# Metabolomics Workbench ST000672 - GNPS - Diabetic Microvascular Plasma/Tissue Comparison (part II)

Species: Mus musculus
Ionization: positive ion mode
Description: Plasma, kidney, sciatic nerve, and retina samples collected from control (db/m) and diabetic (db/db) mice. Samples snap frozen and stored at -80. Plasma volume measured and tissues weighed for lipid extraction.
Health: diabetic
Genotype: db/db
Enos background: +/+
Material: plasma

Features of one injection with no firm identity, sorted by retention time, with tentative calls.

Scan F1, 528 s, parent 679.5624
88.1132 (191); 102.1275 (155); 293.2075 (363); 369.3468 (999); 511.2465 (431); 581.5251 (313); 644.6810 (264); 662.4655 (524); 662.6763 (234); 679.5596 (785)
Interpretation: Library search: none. Formula: undetermined. Low-mass fragments fit 102.1275 C6H16N+, 88.1132 C5H14N+.

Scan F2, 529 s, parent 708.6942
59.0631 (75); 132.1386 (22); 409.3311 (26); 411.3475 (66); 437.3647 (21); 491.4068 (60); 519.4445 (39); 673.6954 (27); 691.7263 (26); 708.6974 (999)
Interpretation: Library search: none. Formula: undetermined. Low-mass fragments fit 132.1386 C7H18NO+.

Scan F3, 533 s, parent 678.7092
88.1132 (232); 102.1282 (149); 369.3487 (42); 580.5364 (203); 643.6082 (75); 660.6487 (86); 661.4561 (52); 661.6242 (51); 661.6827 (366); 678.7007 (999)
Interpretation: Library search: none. Formula: undetermined. Neutral losses: NH3 to 661.6827. Low-mass fragments fit 102.1282 C6H16N+, 88.1132 C5H14N+.

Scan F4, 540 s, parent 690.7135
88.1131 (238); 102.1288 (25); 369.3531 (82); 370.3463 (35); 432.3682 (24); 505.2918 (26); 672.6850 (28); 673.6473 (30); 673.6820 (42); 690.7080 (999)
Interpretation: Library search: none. Candidate ion formulas, none certain: C46H92NO2+ (36% of fragment height). Low-mass fragments fit 102.1288 C6H16N+, 88.1131 C5H14N+.

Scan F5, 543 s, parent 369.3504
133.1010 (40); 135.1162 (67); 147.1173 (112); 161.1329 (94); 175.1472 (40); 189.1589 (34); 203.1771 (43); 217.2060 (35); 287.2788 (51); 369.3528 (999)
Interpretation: The ion is C27H45+.

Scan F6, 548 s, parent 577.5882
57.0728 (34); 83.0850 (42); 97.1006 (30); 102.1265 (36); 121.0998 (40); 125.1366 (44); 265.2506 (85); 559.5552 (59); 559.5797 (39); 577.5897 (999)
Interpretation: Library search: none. Formula: undetermined. Neutral losses: H2O to 559.5797. Low-mass fragments fit 97.1006 C7H13+, 83.0850 C6H11+.

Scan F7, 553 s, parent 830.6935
184.0735 (106) [C5H15NO4P+]; 261.2206 (19) [C18H29O+]; 551.4970 (18); 552.5099 (38); 573.4941 (22); 574.4858 (50); 574.5138 (19); 723.3464 (16); 812.7249 (28); 830.7050 (999) [precursor]
Interpretation: A weak lead: PC O-40:1, C48H96NO7P, [M+H]+. A better scan would help confirm this.

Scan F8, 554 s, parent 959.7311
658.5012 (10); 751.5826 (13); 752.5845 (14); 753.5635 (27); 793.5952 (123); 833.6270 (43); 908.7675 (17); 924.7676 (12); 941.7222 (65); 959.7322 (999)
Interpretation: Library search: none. Formula: undetermined. Neutral losses: H2O to 941.7222.

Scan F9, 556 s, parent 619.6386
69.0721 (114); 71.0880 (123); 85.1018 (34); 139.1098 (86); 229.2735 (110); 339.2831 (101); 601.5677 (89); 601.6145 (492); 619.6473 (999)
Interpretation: The ion is C42H83O2+. This ion alone may not settle the call.

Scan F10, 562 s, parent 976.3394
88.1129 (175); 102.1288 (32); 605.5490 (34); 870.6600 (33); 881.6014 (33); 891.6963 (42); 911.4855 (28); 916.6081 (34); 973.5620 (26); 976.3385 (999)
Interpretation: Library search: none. Formula: undetermined. Low-mass fragments fit 102.1288 C6H16N+, 88.1129 C5H14N+.

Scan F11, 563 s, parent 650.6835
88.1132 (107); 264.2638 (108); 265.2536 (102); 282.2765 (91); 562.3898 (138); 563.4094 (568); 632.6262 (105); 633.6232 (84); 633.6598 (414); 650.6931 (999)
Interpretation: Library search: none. Formula: undetermined. Neutral losses: NH3 to 633.6598. Low-mass fragments fit 88.1132 C5H14N+.

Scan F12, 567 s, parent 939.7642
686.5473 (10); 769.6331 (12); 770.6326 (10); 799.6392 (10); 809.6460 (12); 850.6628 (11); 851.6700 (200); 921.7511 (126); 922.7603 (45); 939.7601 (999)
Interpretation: Ion formula probably C57H104NaO8+.

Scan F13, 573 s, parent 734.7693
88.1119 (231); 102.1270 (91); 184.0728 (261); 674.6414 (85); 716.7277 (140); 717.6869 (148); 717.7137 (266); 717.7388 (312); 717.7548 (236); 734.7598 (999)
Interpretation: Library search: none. Formula: undetermined. Low-mass fragments fit 102.1270 C6H16N+, 88.1119 C5H14N+.

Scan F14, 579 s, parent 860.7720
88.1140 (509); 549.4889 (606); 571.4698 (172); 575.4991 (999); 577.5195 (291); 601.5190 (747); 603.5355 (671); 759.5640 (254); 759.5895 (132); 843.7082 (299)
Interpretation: The ion is C54H102NO6+. A better scan would help confirm this.

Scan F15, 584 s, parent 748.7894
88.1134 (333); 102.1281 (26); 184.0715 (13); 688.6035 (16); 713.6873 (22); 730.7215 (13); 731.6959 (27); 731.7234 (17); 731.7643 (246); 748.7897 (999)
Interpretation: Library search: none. Formula: undetermined. Neutral losses: NH3 to 731.7643. Low-mass fragments fit 102.1281 C6H16N+.
